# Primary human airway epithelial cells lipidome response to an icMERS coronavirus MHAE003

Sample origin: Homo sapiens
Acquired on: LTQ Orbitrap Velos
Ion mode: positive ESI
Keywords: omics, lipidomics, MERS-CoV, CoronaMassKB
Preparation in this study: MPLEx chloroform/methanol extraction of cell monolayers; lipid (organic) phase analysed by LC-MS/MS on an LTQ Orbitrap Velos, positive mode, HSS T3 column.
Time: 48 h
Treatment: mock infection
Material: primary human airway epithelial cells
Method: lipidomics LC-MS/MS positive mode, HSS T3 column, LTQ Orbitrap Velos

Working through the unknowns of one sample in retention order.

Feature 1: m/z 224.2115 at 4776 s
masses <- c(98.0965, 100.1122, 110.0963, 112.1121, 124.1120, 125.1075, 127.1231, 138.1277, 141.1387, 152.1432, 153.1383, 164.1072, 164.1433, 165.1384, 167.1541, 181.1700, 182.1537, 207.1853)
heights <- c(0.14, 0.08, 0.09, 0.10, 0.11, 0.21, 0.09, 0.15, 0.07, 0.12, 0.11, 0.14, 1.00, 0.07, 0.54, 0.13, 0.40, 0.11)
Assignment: Ion C13H26N3+, likely [M+H]+ of C13H25N3; structure open.
Peak formulas, by exact mass: 98.0965 C6H12N+ loss of C7H14N2 | 100.1122 C6H14N+ loss of C7H12N2 | 110.0963 C7H12N+ loss of C6H14N2 | 112.1121 C7H14N+ loss of C6H12N2 | 124.1120 C8H14N+ loss of C5H12N2 | 125.1075 C7H13N2+ loss of C6H13N | 127.1231 C7H15N2+ loss of C6H11N | 138.1277 C9H16N+ loss of C4H10N2 | 141.1387 C8H17N2+ loss of C5H9N | 152.1432 C10H18N+ loss of C3H8N2 | 153.1383 C9H17N2+ loss of C4H9N | 164.1433 C11H18N+ loss of C2H8N2 | 165.1384 C10H17N2+ loss of C3H9N | 167.1541 C10H19N2+ loss of C3H7N | 181.1700 C11H21N2+ loss of C2H5N | 207.1853 C13H23N2+ loss of NH3
Possible structures for C13H25N3 [M+H]+ (probability): CC(C)C1N2CC3(C)CN1CC(C)(C2)C3N 11% | not listed 89%

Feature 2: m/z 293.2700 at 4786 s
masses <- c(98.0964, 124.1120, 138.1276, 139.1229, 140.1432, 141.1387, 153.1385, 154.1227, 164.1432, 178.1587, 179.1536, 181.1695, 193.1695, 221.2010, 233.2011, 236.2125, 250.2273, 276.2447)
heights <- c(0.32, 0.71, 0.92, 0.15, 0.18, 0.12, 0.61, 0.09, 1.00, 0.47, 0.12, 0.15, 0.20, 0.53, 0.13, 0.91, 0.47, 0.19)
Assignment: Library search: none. Tentative formulas, best first: C17H33N4+, score 0.85. The first would be C17H32N4 as [M+H]+. Assuming C17H33N4+: assigned ions: 276.2447 C17H30N3+, 250.2273 C15H28N3+, 236.2125 C14H26N3+, 233.2011 C15H25N2+, 221.2010 C14H25N2+, 193.1695 C12H21N2+, 181.1695 C11H21N2+, 179.1536 C11H19N2+, 178.1587 C12H20N+, 164.1432 C11H18N+, 153.1385 C9H17N2+, 141.1387 C8H17N2+, 140.1432 C9H18N+, 139.1229 C8H15N2+, 138.1276 C9H16N+, 124.1120 C8H14N+, 98.0964 C6H12N+. Mass differences fit NH3 to 276.2447.

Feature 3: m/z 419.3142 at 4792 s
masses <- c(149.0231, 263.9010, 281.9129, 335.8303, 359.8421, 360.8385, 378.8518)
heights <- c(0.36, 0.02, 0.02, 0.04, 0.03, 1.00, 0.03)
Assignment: Ion C26H43O4+, likely [M+H]+ of C26H42O4; structure open. Much of the strong signal is not assigned to this ion.

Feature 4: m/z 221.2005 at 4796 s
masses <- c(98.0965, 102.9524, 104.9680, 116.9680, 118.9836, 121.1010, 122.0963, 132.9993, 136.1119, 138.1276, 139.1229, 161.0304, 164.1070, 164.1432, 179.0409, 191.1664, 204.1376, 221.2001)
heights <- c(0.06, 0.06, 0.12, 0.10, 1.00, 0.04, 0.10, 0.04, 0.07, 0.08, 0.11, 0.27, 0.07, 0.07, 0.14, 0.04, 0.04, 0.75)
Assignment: Ion formula probably C14H25N2+. This ion alone may not settle the call.

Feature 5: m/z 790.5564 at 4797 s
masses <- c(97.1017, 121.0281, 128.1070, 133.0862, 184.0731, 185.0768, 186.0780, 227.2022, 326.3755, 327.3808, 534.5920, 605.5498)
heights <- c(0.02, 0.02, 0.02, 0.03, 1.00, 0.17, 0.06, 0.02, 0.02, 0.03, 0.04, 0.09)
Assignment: Ion C42H81NO10P+, likely [M+H]+ of C42H80NO10P; structure open.
Peak formulas, by exact mass: 184.0731 C5H15NO4P+ | 605.5498 C39H73O4+ loss of C3H8NO6P

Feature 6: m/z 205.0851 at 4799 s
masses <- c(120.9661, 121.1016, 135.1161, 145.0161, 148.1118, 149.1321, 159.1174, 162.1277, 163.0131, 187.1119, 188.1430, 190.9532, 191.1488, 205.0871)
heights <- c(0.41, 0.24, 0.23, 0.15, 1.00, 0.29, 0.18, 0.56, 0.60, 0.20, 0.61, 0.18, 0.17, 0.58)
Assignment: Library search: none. Formula: undetermined. By mass alone: 121.1016 C9H13+.

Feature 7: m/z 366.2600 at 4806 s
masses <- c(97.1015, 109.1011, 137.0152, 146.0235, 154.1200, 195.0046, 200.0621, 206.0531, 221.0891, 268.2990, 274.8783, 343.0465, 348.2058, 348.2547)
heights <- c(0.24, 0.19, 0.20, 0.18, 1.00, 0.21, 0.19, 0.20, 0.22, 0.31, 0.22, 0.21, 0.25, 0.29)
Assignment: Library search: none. Formula: undetermined. By mass alone: 109.1011 C8H13+, 97.1015 C7H13+.

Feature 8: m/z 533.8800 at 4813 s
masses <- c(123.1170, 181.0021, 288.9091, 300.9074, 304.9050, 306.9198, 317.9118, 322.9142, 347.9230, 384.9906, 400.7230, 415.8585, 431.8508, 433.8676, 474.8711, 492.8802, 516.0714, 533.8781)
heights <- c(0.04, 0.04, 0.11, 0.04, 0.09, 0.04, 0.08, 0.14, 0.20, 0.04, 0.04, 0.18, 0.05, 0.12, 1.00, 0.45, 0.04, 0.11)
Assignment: Reads as inorganic or metal-containing ion.

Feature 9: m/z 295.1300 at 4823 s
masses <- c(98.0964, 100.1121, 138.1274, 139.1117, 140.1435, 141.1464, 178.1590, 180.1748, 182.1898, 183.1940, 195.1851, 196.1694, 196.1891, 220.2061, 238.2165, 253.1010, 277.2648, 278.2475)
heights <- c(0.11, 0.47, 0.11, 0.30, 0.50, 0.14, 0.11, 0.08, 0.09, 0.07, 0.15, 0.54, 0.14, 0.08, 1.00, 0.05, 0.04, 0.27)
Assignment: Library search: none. Formula: undetermined. By mass alone: 140.1435 C9H18N+, 138.1274 C9H16N+, 100.1121 C6H14N+, 98.0964 C6H12N+.

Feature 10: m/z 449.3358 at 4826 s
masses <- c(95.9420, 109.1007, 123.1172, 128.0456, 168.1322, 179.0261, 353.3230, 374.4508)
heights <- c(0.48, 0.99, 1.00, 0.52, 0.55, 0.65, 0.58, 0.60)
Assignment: Ion formula probably C26H45N2O4+.

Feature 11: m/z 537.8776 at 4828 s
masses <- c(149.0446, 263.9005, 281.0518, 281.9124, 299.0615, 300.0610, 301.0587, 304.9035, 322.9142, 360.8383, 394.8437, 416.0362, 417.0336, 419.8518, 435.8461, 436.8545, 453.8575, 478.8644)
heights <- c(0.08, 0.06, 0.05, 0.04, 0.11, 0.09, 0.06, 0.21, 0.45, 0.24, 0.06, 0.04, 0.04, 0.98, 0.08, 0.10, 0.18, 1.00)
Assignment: Reads as inorganic or metal-containing ion.

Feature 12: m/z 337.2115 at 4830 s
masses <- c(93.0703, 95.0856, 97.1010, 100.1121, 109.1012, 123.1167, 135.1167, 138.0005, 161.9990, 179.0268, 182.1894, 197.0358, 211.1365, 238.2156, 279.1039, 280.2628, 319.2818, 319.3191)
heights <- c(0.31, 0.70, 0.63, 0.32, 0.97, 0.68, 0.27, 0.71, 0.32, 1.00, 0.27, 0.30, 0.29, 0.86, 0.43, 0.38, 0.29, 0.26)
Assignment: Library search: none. Formula: undetermined. By mass alone: 135.1167 C10H15+, 123.1167 C9H15+, 109.1012 C8H13+, 100.1121 C6H14N+, 97.1010 C7H13+, 95.0856 C7H11+, 93.0703 C7H9+.

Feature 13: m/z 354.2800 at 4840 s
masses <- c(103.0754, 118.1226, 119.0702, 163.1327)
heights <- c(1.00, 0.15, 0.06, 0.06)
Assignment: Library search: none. Formula: undetermined. By mass alone: 163.1327 C8H19O3+, 119.0702 C5H11O3+, 118.1226 C6H16NO+.

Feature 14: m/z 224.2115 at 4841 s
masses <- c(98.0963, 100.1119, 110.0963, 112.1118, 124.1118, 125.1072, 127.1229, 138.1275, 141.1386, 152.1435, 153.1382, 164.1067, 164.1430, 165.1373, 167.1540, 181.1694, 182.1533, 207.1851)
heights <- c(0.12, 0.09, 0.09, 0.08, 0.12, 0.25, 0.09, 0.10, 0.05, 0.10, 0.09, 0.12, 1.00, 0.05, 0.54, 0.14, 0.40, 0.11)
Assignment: Ion C13H26N3+, likely [M+H]+ of C13H25N3; structure open.
Peak formulas, by exact mass: 98.0963 C6H12N+ loss of C7H14N2 | 100.1119 C6H14N+ loss of C7H12N2 | 110.0963 C7H12N+ loss of C6H14N2 | 112.1118 C7H14N+ loss of C6H12N2 | 124.1118 C8H14N+ loss of C5H12N2 | 125.1072 C7H13N2+ loss of C6H13N | 127.1229 C7H15N2+ loss of C6H11N | 138.1275 C9H16N+ loss of C4H10N2 | 141.1386 C8H17N2+ loss of C5H9N | 152.1435 C10H18N+ loss of C3H8N2 | 153.1382 C9H17N2+ loss of C4H9N | 164.1430 C11H18N+ loss of C2H8N2 | 165.1373 C10H17N2+ loss of C3H9N | 167.1540 C10H19N2+ loss of C3H7N | 181.1694 C11H21N2+ loss of C2H5N | 207.1851 C13H23N2+ loss of NH3
Possible structures for C13H25N3 [M+H]+ (probability): CC(C)C1N2CC3(C)CN1CC(C)(C2)C3N 11% | not listed 89%

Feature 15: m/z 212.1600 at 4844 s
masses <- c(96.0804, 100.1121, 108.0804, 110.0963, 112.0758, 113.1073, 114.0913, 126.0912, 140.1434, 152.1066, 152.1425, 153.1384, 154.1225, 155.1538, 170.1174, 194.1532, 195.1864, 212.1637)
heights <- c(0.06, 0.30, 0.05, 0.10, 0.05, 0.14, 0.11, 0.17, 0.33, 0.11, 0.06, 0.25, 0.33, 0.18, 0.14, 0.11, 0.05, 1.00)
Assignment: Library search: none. Formula: undetermined.

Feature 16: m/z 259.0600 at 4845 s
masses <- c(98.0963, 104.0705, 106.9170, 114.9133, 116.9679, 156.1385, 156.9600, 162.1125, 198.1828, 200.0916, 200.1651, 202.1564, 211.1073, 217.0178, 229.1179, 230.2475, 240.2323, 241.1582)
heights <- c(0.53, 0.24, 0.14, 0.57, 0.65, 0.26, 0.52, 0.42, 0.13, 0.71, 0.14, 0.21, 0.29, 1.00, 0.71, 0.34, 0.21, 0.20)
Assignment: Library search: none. Formula: undetermined. By mass alone: 104.0705 C4H10NO2+, 98.0963 C6H12N+.

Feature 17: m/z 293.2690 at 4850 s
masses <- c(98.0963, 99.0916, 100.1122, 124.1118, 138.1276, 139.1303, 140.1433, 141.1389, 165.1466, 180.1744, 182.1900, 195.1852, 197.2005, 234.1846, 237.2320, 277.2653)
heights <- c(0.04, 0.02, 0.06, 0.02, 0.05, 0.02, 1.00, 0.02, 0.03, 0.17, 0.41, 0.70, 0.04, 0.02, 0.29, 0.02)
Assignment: Ion C17H33N4+, likely [M+H]+ of C17H32N4; structure open. A better scan would help confirm this.
Peak formulas, by exact mass: 98.0963 C6H12N+ loss of C11H21N3 | 100.1122 C6H14N+ loss of C11H19N3 | 138.1276 C9H16N+ loss of C8H17N3 | 140.1433 C9H18N+ loss of C8H15N3 | 180.1744 C12H22N+ loss of C5H11N3 | 182.1900 C12H24N+ loss of C5H9N3 | 195.1852 C12H23N2+ loss of C5H10N2 | 237.2320 C15H29N2+ loss of C2H4N2

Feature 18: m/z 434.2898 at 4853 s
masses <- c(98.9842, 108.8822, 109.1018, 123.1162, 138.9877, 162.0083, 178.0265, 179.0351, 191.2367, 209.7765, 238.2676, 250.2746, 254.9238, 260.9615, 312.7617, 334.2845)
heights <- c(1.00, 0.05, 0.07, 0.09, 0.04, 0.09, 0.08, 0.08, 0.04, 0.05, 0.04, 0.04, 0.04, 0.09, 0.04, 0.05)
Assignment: Ion formula probably C25H40NO5+. A better scan would help confirm this. Much of the strong signal is not assigned to this ion.

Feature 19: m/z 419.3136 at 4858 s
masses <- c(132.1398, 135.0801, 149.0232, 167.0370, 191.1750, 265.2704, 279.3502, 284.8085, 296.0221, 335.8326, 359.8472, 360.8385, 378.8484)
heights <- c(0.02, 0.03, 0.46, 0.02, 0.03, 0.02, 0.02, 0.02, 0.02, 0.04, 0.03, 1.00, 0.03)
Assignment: Ion C26H43O4+, likely [M+H]+ of C26H42O4; structure open. Much of the strong signal is not assigned to this ion.

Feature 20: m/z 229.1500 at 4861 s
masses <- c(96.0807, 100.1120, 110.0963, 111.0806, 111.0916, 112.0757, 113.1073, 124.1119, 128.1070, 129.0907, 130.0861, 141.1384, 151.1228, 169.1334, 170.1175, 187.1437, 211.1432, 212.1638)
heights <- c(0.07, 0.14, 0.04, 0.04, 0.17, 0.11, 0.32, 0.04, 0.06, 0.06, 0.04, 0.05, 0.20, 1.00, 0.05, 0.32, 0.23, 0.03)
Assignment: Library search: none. Formula: undetermined. By mass alone: 113.1073 C6H13N2+, 111.0916 C6H11N2+, 100.1120 C6H14N+, 96.0807 C6H10N+.

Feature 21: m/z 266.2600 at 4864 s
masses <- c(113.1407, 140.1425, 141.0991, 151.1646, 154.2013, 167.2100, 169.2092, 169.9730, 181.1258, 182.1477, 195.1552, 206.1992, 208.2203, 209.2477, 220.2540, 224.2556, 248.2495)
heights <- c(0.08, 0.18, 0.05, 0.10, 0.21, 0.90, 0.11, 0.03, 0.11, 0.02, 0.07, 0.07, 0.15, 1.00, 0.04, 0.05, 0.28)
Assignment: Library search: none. Formula: undetermined. Mass differences fit H2O to 248.2495. By mass alone: 140.1425 C9H18N+.

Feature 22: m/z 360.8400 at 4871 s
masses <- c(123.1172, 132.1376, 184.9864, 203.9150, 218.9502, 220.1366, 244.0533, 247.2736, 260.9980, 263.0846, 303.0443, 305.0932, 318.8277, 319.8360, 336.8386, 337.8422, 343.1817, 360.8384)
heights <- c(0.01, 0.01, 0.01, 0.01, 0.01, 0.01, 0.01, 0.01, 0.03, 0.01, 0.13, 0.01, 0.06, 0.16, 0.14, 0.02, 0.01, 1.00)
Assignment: Reads as inorganic or metal-containing ion.

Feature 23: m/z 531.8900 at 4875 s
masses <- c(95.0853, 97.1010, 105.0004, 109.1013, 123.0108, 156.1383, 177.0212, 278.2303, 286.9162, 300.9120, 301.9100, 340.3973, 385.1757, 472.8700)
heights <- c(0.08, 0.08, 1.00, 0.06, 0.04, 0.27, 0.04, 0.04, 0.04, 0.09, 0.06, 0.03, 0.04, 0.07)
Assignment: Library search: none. Formula: undetermined. By mass alone: 109.1013 C8H13+, 97.1010 C7H13+, 95.0853 C7H11+.

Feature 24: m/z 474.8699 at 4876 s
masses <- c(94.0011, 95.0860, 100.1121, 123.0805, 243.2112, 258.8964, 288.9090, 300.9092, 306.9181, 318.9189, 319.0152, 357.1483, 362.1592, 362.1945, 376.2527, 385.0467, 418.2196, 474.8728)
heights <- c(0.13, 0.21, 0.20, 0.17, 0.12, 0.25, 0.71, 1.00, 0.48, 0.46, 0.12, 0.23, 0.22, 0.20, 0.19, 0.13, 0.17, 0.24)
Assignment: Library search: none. Formula: undetermined. By mass alone: 100.1121 C6H14N+, 95.0860 C7H11+.

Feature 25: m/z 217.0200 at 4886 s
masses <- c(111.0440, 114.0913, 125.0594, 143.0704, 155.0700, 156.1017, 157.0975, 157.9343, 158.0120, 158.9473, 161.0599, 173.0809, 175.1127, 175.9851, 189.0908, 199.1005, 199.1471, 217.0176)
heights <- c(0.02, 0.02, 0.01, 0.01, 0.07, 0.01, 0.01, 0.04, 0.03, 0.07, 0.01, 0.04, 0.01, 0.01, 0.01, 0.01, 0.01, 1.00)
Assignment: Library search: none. Formula: undetermined.
